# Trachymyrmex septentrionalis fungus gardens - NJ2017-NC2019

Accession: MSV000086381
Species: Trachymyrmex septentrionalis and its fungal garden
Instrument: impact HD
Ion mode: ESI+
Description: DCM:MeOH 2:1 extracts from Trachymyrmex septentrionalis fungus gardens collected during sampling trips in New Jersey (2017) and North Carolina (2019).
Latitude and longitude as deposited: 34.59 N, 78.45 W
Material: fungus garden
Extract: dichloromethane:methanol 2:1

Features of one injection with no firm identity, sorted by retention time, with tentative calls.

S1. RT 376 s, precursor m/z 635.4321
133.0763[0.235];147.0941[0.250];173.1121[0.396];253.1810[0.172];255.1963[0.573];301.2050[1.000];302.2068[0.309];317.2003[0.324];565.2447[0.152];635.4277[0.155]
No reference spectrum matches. No confident formula. By mass alone: 133.0763 C8H9N2+.

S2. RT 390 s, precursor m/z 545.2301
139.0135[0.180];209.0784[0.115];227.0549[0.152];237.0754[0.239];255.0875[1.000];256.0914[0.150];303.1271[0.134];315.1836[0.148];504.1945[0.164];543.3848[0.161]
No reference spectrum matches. No confident formula. By mass alone: 139.0135 C5H3N2O3+.

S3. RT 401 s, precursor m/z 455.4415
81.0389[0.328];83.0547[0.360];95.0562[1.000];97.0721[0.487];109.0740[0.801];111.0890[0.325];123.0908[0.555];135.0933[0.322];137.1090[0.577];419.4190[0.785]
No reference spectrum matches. No confident formula. Mass differences fit 2 H2O to 419.4190.

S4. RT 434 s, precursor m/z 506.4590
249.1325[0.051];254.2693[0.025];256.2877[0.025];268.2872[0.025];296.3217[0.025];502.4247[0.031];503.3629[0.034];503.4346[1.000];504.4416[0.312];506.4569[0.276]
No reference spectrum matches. Formula candidates: C32H60NO3+ (score 0.39, explains 51%).

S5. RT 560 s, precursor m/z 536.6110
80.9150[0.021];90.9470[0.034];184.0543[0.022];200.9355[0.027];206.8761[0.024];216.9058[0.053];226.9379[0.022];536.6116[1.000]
Likely inorganic or metal-containing ion. Confidence 0.65.
